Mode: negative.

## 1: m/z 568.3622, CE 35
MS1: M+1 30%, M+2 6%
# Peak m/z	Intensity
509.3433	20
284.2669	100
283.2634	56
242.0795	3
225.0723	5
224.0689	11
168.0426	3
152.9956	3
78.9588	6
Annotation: The ion is C27H55NO9P-. Some main peaks are unassigned, so the spectrum may be mixed. Elutes at 10.5 min.

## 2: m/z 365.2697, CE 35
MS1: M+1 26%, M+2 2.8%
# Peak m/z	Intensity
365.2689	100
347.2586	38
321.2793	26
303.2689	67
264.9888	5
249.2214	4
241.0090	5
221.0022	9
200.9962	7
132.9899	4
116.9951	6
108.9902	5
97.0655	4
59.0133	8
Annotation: The ion is C22H37O4-. Elutes at 10.5 min.

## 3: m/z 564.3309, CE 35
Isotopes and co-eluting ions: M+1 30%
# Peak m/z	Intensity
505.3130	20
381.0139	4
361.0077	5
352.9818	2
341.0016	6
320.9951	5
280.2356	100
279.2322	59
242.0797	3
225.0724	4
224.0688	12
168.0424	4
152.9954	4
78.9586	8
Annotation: The ion is C27H51NO9P-. Some main peaks are unassigned, so the spectrum may be mixed. Elutes at 10.5 min.

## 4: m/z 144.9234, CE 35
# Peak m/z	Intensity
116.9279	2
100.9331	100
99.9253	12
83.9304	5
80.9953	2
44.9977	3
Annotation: Reads as inorganic or metal-containing ion. Elutes at 10.5 min.

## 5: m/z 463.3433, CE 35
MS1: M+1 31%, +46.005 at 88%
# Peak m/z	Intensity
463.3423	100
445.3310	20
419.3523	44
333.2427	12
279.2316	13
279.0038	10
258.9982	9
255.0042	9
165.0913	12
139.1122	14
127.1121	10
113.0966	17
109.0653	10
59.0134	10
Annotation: C28H47O5-; most likely C28H48O5 as [M-H]-. No structure assigned. Elutes at 10.5 min.

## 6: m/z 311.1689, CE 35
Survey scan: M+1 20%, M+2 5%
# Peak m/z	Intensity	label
311.1676	100	C17H27O3S- precursor
197.0267	3
184.0191	58	C8H8O3S-•
183.0113	82	C8H7O3S-
119.0495	2
112.9851	4
92.9954	3
79.9569	5
68.9953	4
Annotation: C17H27O3S-; most likely C17H28O3S as [M-H]-. No structure assigned. Class: Benzene and substituted derivatives. Elutes at 10.5 min.
Ranked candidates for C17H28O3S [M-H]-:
  4-undecan-2-ylbenzenesulfonic acid, CCCCCCCCCC(C)c1ccc(S(=O)(=O)O)cc1 (0.19)
  something else (0.81)

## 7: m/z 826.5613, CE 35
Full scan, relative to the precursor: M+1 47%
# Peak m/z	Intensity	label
768.5460	45
305.2462	39	C20H33O2-
304.2354	100
303.2320	77	C20H31O2-
281.2487	10
280.2350	30
279.2316	64	C18H31O2-
259.2421	12	C19H31-
257.2379	17
256.2353	60
255.2319	93	C16H31O2-
224.0684	11	C7H15NO5P-
168.0425	16	C4H11NO4P-
78.9585	15	O3P-
Annotation: The ion is C45H81NO10P-. Elutes at 10.5 min.

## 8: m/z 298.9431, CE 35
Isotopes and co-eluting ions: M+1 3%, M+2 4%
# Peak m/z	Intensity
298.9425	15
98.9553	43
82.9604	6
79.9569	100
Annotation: Reads as inorganic or metal-containing ion. Elutes at 10.5 min.

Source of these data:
Source: Homo sapiens
Mass spectrometer: Thermo Orbitrap Fusion Lumos Tribrid
Study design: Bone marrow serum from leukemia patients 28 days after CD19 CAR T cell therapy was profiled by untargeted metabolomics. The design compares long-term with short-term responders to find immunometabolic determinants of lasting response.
Sample metadata: method: reversed-phase negative; material: bone marrow serum; treatment: CD19 CAR T cell therapy; clinical group: leukemia, long-term responder to CD19 CAR T therapy; time: day 28 after CAR T infusion
Data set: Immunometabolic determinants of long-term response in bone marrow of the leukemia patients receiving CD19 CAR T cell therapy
